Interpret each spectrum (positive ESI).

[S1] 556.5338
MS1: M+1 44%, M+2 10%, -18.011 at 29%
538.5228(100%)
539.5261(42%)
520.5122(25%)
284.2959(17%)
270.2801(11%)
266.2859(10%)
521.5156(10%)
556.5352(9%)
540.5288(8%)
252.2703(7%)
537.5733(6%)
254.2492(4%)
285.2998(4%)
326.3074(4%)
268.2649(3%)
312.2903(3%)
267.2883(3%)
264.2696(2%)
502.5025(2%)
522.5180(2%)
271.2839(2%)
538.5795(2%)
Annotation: Probably Cer 34:0;O3, C34H69NO4, as [M+H]+. (p = 0.84). Elutes at 9.7 min.
Assigned peaks: 252.2703 = C17H34N+; 254.2492 = C16H32NO+; 266.2859 = C18H36N+; 270.2801 = C17H36NO+; 284.2959 = C18H38NO+; 520.5122 = C34H66NO2+ (loss of 2 H2O); 538.5228 = C34H68NO3+ (loss of H2O); 556.5352 = precursor

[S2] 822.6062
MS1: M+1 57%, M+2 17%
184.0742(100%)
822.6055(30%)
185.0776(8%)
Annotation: C47H85NO8P+; most likely C47H84NO8P as [M+H]+. No structure assigned. Class: Glycerophospholipids. (p = 0.82). Elutes at 9.7 min.
Assigned peaks: 184.0742 = C5H15NO4P+; 822.6055 = precursor

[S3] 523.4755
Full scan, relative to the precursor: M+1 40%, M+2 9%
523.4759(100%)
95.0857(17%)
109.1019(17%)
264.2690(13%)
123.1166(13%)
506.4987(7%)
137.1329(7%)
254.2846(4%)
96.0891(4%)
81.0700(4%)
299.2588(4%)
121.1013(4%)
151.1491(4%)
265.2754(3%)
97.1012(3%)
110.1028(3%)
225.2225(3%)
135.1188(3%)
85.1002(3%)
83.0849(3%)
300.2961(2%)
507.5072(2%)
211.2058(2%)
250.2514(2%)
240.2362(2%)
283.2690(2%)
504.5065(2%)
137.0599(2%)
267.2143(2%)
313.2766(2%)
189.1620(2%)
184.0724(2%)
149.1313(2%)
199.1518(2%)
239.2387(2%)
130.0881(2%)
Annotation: By mass alone: 151.1491 C11H19+, 137.1329 C10H17+, 123.1166 C9H15+, 121.1013 C9H13+, 109.1019 C8H13+, 97.1012 C7H13+, 95.0857 C7H11+, 83.0849 C6H11+, 81.0700 C6H9+. No formula scored well. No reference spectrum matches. Elutes at 9.7 min.

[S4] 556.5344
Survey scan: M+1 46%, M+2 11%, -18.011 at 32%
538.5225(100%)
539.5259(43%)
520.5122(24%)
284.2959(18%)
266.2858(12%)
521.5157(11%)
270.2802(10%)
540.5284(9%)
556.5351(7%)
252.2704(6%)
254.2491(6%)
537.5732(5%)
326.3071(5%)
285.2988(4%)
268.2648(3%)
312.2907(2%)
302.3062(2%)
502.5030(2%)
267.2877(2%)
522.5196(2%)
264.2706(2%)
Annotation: Probably Cer 34:0;O3, C34H69NO4, as [M+H]+. (p = 0.85). Elutes at 9.7 min.
Assigned peaks: 252.2704 = C17H34N+; 254.2491 = C16H32NO+; 266.2858 = C18H36N+; 270.2802 = C17H36NO+; 284.2959 = C18H38NO+; 326.3071 = C20H40NO2+; 520.5122 = C34H66NO2+ (loss of 2 H2O); 538.5225 = C34H68NO3+ (loss of H2O); 556.5351 = precursor

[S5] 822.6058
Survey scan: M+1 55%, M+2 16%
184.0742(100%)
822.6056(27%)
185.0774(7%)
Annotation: C47H85NO8P+; most likely C47H84NO8P as [M+H]+. No structure assigned. (p = 0.82). Elutes at 9.7 min.
Assigned peaks: 184.0742 = C5H15NO4P+; 822.6056 = precursor

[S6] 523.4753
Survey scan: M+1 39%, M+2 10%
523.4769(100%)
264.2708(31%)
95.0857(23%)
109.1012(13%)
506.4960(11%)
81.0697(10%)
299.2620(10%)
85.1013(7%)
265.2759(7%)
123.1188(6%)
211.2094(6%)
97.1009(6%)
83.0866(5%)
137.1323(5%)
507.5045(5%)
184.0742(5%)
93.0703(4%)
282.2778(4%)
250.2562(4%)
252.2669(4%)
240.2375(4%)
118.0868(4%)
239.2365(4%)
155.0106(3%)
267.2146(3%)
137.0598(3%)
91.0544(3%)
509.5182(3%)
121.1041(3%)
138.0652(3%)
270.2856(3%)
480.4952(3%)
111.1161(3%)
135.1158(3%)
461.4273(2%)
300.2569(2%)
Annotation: Ion formula probably C33H63O4+. The call may need more than this one scan. Elutes at 9.7 min.

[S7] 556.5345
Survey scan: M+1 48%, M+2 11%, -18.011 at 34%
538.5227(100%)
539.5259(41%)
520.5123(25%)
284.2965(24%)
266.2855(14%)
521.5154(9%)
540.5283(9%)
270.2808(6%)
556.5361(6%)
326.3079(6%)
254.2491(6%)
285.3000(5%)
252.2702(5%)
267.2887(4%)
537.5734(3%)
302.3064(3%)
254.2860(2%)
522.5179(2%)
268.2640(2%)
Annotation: Probably Cer 34:0;O3, C34H69NO4, as [M+H]+. (p = 0.86). Elutes at 9.7 min.
Assigned peaks: 252.2702 = C17H34N+; 254.2491 = C16H32NO+; 266.2855 = C18H36N+; 270.2808 = C17H36NO+; 284.2965 = C18H38NO+; 326.3079 = C20H40NO2+; 520.5123 = C34H66NO2+ (loss of 2 H2O); 538.5227 = C34H68NO3+ (loss of H2O); 556.5361 = precursor

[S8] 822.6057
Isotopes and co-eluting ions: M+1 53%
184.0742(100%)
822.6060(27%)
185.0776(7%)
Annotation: Ion formula probably C47H85NO8P+. Class: Glycerophospholipids. (p = 0.88). Elutes at 9.7 min.
Assigned peaks: 184.0742 = C5H15NO4P+; 822.6060 = precursor

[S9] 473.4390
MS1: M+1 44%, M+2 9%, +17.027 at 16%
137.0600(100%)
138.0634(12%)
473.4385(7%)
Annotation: Formula candidates: C32H57O2+ (score 0.75, explains 66%). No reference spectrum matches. Elutes at 9.8 min.

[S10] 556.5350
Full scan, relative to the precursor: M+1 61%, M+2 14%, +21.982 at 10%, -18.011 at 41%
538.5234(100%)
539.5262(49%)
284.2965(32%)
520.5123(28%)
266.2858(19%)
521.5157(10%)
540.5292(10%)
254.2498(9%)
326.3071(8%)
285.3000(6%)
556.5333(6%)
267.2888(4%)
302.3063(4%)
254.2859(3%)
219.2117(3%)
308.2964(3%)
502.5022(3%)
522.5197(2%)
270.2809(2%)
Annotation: Probably Cer 34:0;O3, C34H69NO4, as [M+H]+. (p = 0.87). Elutes at 9.8 min.
Assigned peaks: 254.2498 = C16H32NO+; 266.2858 = C18H36N+; 284.2965 = C18H38NO+; 326.3071 = C20H40NO2+; 520.5123 = C34H66NO2+ (loss of 2 H2O); 538.5234 = C34H68NO3+ (loss of H2O); 556.5333 = precursor

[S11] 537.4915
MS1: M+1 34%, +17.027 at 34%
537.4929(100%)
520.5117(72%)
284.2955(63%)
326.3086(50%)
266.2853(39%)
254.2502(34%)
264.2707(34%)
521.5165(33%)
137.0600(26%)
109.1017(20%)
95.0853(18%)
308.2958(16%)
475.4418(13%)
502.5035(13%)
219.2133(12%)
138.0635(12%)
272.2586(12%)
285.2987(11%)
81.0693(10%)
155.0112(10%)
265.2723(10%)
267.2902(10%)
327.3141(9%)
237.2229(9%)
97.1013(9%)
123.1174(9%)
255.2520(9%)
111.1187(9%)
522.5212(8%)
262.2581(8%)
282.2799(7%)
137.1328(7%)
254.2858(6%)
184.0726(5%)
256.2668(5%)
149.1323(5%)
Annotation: Ion formula probably C34H65O4+. The call may need more than this one scan. Some main peaks are unassigned, so the spectrum may be mixed. Elutes at 9.8 min.

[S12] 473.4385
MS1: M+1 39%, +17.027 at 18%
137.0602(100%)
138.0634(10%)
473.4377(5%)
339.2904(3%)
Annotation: Formula candidates: C32H57O2+ (score 0.84, explains 68%). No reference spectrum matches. Elutes at 9.8 min.

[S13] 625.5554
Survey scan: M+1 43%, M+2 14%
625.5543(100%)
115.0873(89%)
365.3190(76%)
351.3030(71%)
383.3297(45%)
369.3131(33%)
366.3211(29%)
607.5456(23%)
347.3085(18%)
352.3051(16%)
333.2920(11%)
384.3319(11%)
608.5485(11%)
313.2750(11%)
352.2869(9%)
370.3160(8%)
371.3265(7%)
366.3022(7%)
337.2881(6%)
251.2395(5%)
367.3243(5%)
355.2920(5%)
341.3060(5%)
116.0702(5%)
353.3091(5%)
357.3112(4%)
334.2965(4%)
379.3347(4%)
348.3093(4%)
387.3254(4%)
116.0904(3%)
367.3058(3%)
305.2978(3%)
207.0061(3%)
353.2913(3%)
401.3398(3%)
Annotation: [M+H]+ of C37H72N2O5; a weak lead is 5-amino-2-(9-undecanoyloxyhenicosanoylamino)pentanoic acid, CCCCCCCCCCCCC(CCCCCCCC(=O)NC(CCCN)C(=O)O)OC(=O)CCCCCCCCCC or something close to it. (p = 0.52). Elutes at 9.8 min.
Assigned peaks: 115.0873 = C5H11N2O+; 116.0702 = C5H10NO2+; 251.2395 = C17H31O+; 313.2750 = C19H37O3+; 333.2920 = C21H37N2O+; 341.3060 = C21H41O3+; 351.3030 = C21H39N2O2+; 352.2869 = C21H38NO3+; 357.3112 = C20H41N2O3+; 365.3190 = C22H41N2O2+; 366.3022 = C22H40NO3+; 369.3131 = C21H41N2O3+; 371.3265 = C21H43N2O3+; 379.3347 = C23H43N2O2+; 383.3297 = C22H43N2O3+; 387.3254 = C21H43N2O4+; 607.5456 = C37H71N2O4+ (loss of H2O); 625.5543 = precursor

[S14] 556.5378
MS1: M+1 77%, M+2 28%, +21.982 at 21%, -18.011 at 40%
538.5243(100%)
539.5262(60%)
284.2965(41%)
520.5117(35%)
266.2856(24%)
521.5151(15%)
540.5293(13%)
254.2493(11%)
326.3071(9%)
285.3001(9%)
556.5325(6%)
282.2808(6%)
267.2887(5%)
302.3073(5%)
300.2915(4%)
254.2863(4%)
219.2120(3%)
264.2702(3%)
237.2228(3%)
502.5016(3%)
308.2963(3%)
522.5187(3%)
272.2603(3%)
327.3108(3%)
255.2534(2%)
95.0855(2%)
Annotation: Probably Cer 34:0;O3, C34H69NO4, as [M+H]+. (p = 0.86). Elutes at 9.8 min.
Assigned peaks: 254.2493 = C16H32NO+; 266.2856 = C18H36N+; 282.2808 = C18H36NO+; 284.2965 = C18H38NO+; 302.3073 = C18H40NO2+; 326.3071 = C20H40NO2+; 520.5117 = C34H66NO2+ (loss of 2 H2O); 538.5243 = C34H68NO3+ (loss of H2O); 556.5325 = precursor

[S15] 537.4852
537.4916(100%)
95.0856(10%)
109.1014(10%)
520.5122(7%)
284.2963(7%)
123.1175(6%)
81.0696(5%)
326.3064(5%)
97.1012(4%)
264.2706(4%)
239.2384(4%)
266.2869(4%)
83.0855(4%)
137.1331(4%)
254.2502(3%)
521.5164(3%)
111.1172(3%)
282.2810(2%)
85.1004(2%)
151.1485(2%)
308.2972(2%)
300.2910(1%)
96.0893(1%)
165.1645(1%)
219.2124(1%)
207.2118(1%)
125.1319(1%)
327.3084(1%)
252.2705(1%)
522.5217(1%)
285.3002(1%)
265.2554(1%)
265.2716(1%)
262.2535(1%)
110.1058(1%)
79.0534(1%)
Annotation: By mass alone: 165.1645 C12H21+, 151.1485 C11H19+, 137.1331 C10H17+, 125.1319 C9H17+, 123.1175 C9H15+, 111.1172 C8H15+, 109.1014 C8H13+, 97.1012 C7H13+, 95.0856 C7H11+, 85.1004 C6H13+, 83.0855 C6H11+, 81.0696 C6H9+. No formula scored well. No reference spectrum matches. The spectrum may be mixed. Elutes at 9.9 min.

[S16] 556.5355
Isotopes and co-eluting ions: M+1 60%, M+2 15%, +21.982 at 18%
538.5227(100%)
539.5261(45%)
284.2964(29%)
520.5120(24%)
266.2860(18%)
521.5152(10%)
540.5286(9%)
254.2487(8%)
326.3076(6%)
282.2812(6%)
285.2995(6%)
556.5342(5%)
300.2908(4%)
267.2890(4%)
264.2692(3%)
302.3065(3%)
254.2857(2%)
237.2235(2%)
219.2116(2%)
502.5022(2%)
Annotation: Probably Cer 34:0;O3, C34H69NO4, as [M+H]+. (p = 0.86). Elutes at 9.9 min.
Assigned peaks: 254.2487 = C16H32NO+; 266.2860 = C18H36N+; 282.2812 = C18H36NO+; 284.2964 = C18H38NO+; 300.2908 = C18H38NO2+; 326.3076 = C20H40NO2+; 520.5120 = C34H66NO2+ (loss of 2 H2O); 538.5227 = C34H68NO3+ (loss of H2O); 556.5342 = precursor

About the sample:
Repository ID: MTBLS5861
